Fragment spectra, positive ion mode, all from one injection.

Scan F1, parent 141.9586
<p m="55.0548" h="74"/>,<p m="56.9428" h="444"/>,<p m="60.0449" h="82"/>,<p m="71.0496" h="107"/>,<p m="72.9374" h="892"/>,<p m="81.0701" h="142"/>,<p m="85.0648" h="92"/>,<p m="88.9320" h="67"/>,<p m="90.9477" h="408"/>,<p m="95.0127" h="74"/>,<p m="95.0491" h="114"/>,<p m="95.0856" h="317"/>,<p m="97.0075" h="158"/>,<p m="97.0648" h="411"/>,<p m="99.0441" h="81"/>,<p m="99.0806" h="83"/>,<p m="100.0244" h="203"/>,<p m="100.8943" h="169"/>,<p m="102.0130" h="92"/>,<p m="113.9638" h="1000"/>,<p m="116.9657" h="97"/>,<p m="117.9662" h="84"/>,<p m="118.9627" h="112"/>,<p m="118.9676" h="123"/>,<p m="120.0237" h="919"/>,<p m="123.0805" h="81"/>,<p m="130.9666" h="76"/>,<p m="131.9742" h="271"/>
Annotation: Likely iron adduct ion: FeC3H4NO2+. Estimated probability 0.97. Retention 71 s.

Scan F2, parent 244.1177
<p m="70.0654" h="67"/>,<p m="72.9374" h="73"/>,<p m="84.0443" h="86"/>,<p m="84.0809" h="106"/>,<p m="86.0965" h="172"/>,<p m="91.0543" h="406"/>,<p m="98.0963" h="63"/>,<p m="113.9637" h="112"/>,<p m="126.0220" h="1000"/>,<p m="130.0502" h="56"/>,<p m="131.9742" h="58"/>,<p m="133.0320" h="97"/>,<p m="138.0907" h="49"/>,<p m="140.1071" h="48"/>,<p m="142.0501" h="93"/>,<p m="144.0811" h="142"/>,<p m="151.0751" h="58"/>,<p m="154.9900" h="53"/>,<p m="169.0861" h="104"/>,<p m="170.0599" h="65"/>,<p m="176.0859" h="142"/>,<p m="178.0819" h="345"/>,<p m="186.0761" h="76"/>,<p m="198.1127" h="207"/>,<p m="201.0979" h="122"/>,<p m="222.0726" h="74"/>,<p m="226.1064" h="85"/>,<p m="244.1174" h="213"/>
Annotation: Precursor loses CH2O2 to 198.1127, C2H5NO2 to 169.0861. The ion is C11H18NO5+. A better scan would help confirm this. Retention 63 s.

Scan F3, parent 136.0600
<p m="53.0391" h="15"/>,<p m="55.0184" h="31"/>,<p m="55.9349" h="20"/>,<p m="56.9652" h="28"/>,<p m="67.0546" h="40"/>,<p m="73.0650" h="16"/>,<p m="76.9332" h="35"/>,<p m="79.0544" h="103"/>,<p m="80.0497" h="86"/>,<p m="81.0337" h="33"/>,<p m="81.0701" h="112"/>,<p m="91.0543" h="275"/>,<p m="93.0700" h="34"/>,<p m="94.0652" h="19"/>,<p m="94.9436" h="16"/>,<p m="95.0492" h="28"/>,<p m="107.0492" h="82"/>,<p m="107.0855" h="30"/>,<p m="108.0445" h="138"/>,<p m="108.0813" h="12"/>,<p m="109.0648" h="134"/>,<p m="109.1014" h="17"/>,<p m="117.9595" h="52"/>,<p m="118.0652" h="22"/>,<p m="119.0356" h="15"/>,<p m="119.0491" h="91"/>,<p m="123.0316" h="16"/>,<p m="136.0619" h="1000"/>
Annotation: Fragments with one fitting formula: 73.0650 C4H9O+, 67.0546 C5H7+. Retention 54 s.

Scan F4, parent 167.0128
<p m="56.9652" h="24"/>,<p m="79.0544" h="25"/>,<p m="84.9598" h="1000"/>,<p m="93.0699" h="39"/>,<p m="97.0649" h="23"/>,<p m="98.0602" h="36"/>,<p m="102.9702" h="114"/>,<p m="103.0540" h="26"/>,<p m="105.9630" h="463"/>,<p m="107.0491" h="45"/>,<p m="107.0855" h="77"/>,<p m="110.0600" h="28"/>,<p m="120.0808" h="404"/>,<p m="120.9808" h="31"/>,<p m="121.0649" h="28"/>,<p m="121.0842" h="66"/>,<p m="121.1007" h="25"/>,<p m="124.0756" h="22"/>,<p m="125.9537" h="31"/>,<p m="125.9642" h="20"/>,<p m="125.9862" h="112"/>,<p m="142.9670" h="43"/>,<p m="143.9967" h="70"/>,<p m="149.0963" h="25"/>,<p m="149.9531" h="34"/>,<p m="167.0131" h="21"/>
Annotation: Reads as inorganic or metal-containing ion. Estimated probability 0.80. Retention 56 s.

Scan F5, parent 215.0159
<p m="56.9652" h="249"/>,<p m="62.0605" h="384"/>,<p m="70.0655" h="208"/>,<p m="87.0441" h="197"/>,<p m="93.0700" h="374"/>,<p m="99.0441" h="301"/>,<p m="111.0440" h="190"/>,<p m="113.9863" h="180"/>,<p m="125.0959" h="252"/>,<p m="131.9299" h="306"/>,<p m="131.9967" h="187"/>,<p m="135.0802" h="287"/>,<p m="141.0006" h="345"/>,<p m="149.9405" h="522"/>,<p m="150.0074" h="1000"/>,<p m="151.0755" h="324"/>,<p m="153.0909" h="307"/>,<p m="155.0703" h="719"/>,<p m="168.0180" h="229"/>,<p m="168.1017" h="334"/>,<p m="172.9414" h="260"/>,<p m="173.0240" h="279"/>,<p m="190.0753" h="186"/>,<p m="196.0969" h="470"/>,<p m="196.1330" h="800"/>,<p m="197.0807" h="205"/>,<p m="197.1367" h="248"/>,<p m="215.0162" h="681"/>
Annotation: Reads as inorganic or metal-containing ion. A better scan would help confirm this. Estimated probability 0.78. Retention 59 s.

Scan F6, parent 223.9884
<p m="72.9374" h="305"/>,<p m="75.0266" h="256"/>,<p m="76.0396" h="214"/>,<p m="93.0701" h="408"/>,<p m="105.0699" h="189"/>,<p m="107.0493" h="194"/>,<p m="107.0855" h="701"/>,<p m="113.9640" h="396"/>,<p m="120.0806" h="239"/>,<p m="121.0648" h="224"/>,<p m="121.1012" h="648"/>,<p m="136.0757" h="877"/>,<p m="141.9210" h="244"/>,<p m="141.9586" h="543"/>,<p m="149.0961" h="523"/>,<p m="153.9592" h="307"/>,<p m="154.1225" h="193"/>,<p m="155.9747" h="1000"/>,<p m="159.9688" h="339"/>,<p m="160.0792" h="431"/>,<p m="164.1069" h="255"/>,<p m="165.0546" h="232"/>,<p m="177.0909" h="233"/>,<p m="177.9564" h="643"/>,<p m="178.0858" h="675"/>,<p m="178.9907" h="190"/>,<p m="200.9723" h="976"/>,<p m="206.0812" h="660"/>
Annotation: Likely iron adduct ion: FeC7H8N2O3+. A better scan would help confirm this. Estimated probability 0.92. Retention 67 s.

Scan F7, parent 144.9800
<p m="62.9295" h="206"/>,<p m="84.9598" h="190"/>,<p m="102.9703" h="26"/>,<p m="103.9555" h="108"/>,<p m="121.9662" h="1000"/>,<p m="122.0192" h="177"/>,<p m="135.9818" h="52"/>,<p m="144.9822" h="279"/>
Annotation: Reads as inorganic or metal-containing ion. Estimated probability 0.80. Retention 72 s.

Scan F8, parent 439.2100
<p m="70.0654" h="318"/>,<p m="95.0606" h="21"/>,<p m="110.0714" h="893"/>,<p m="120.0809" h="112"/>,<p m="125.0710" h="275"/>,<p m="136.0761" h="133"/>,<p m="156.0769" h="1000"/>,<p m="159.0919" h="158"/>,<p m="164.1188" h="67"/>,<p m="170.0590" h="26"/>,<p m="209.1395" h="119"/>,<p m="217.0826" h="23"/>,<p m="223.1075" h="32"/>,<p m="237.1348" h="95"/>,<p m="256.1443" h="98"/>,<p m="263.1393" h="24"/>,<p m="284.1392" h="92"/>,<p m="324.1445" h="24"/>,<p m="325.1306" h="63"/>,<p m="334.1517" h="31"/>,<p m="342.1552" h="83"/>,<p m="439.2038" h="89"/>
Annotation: Fragments with one fitting formula: 159.0919 C10H11N2+, 156.0769 C6H10N3O2+, 136.0761 C8H10NO+, 125.0710 C6H9N2O+, 120.0809 C8H10N+, 110.0714 C5H8N3+, 70.0654 C4H8N+. Often a marker: 159.0919 (tryptophan immonium), 110.0714 (histidine immonium), 70.0654 (proline immonium); isomers are possible. Retention 70 s.

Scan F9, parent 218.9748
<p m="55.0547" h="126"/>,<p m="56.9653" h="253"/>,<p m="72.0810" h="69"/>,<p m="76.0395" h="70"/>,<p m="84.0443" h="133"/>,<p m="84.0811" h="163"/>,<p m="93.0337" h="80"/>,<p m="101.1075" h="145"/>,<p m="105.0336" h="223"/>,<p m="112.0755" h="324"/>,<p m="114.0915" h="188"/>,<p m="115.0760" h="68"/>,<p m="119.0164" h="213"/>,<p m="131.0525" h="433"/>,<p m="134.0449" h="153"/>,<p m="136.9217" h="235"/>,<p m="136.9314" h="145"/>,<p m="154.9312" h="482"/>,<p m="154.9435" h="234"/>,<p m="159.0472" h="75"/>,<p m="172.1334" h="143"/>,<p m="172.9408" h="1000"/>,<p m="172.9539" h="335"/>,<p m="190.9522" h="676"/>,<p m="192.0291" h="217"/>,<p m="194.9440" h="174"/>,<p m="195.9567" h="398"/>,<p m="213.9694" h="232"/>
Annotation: Reads as inorganic or metal-containing ion. A better scan would help confirm this. Estimated probability 0.78. Retention 68 s.

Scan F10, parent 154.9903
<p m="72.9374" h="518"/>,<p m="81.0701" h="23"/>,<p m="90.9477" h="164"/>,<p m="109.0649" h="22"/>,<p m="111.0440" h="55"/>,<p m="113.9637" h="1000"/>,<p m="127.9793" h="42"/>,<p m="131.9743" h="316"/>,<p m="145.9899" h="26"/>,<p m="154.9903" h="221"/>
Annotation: Reads as inorganic or metal-containing ion. Estimated probability 0.80. Retention 74 s.

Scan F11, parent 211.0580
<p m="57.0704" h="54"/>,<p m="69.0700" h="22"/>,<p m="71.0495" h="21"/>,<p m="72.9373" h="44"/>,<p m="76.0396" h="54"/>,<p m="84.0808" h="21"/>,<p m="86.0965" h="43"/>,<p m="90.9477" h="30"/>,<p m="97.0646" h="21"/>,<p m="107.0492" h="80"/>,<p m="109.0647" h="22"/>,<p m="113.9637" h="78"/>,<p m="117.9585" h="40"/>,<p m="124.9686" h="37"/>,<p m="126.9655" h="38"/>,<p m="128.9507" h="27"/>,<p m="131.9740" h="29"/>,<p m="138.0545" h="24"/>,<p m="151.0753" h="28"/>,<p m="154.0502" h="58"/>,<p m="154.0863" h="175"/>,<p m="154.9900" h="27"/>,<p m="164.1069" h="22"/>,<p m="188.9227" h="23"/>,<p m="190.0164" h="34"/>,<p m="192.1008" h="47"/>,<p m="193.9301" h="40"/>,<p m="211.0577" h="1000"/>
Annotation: Fragments with one fitting formula: 154.0502 C7H8NO3+, 109.0647 C7H9O+, 76.0396 C2H6NO2+, 71.0495 C4H7O+, 69.0700 C5H9+, 57.0704 C4H9+. Retention 58 s.

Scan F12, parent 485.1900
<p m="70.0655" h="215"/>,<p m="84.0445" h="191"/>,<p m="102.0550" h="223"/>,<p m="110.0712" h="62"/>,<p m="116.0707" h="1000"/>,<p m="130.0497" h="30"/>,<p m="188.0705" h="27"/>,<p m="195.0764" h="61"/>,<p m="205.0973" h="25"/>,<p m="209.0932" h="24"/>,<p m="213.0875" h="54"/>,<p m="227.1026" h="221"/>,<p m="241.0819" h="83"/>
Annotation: Ion formula probably C20H29N4O10+. Estimated probability 0.89. Retention 54 s.

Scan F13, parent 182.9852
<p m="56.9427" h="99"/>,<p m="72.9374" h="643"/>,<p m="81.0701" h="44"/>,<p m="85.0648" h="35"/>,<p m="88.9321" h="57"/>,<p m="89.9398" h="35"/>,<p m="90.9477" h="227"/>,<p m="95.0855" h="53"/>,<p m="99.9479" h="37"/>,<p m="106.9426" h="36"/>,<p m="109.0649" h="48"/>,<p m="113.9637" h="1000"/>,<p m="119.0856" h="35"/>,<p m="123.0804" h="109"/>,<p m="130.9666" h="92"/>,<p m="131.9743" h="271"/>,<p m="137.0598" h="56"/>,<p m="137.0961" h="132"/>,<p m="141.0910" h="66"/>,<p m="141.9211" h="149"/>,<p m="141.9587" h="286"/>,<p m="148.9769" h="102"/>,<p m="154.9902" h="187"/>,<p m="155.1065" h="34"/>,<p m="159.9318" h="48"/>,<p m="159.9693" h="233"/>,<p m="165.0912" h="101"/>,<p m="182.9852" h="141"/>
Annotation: Reads as inorganic or metal-containing ion. Estimated probability 0.80. Retention 71 s.

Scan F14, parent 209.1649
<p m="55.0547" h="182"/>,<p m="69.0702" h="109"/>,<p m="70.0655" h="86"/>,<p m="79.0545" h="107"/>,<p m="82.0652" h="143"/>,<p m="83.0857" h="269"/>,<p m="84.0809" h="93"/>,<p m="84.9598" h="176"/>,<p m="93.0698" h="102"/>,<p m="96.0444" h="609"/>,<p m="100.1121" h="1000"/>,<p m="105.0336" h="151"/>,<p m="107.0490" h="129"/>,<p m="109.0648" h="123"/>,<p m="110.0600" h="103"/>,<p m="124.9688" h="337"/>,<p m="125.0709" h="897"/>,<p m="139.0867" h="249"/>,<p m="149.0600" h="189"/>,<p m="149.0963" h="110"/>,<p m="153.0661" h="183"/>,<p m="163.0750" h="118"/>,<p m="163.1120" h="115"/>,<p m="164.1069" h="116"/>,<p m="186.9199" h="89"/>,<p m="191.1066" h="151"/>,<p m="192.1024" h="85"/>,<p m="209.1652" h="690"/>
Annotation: Precursor loses C2H7N to 164.1069. Ion formula probably C12H21N2O+. Estimated probability 0.55. Retention 73 s.
Structure candidates for C12H20N2O [M+H]+, most likely first: CN(C)CCCCNc1ccc(O)cc1 (in silico) 10%; not listed 90%

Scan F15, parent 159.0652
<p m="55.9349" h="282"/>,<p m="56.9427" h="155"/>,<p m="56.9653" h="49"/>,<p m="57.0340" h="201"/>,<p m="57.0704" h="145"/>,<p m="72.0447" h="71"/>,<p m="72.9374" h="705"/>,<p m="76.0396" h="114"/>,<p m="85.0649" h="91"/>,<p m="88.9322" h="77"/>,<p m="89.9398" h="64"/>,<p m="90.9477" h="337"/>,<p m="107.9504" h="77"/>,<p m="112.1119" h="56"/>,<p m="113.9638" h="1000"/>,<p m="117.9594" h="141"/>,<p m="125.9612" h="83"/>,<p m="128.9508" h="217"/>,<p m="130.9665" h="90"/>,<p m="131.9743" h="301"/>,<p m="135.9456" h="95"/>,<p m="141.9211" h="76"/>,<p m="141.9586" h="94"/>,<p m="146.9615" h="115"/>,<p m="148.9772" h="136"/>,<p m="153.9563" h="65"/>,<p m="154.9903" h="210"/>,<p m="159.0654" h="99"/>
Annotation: Ion formula probably C7H11O4+. The call may need more than this one scan. Some main peaks are unassigned, so the spectrum may be mixed. Retention 70 s.

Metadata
Sample origin: Mus musculus
Instrument: Q Exactive
Preparation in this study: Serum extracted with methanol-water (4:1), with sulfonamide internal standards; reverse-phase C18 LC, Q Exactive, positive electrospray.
Run details: treatment: sleep deprivation; extract: methanol-water (4:1); method: C18 reverse phase, positive mode, Q Exactive; strain: C57BL/6N; material: serum
Title: ONR Primary - plasma
